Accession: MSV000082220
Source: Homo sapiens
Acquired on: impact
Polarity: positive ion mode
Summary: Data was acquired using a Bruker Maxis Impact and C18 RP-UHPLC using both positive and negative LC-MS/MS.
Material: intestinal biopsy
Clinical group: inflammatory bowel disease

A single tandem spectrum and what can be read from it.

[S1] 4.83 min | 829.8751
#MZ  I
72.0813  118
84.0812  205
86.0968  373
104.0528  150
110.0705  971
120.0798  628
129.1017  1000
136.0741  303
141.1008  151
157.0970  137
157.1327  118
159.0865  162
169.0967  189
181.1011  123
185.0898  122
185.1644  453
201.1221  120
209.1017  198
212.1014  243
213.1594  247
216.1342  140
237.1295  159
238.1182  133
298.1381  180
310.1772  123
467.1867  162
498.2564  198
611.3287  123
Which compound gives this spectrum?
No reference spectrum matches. No confident formula. Low-mass fragments fit 169.0967 C8H13N2O2+, 110.0705 C5H8N3+, 86.0968 C5H12N+, 84.0812 C5H10N+, 72.0813 C4H10N+. Commonly read as 110.0705 (histidine immonium), 86.0968 (leucine or isoleucine immonium), 84.0812 (lysine or pipecolate immonium), though other structures fit.
